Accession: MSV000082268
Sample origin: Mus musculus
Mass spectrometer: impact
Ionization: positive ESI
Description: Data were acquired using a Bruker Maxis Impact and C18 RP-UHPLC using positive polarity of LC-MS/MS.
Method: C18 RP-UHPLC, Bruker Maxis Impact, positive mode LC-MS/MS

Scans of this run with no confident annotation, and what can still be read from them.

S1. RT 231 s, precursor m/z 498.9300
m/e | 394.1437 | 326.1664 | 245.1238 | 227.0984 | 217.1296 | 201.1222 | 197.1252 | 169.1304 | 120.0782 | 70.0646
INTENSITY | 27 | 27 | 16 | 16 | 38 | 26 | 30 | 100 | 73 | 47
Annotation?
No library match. Formula: undetermined. Small ions: 70.0646 C4H8N+. Often a marker: 70.0646 (proline immonium); isomers are possible.

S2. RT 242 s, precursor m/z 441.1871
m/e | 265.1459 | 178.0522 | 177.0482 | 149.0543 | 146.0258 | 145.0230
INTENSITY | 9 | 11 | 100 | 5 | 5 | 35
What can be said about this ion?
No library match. Formula: undetermined.

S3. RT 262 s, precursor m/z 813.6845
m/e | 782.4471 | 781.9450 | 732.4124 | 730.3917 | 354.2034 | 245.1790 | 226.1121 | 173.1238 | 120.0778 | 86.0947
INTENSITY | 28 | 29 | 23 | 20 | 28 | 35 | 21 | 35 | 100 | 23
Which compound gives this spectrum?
Tentatively the lipid SM 42:1;O3 (C47H95N2O7P, [M+H-H2O]+).

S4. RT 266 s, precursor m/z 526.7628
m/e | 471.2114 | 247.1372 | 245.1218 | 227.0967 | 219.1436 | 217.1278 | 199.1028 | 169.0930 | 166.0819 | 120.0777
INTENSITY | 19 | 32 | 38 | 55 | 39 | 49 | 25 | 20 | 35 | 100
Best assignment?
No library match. Formula: undetermined.

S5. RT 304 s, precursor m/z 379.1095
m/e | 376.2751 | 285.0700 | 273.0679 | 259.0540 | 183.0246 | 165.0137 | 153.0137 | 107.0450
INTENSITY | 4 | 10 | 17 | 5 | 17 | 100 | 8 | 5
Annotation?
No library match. Tentative formulas, best first: C12H19N4O10+ 0.19.

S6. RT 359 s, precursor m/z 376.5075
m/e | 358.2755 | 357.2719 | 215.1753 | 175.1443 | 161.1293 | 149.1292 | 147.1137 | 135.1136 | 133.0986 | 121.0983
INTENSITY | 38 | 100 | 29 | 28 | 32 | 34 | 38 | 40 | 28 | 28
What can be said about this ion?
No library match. Formula: undetermined.

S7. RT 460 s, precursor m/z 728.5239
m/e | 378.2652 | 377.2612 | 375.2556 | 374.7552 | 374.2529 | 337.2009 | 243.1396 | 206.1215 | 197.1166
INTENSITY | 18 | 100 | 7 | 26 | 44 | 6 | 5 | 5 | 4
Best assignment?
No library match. Tentative formulas, best first: C40H75NO8P+ 0.77. Top candidate: [M+H]+ of C40H74NO8P. Assuming C40H75NO8P+: peaks explained: 337.2009 C19H29O5+, 197.1166 C11H17O3+.
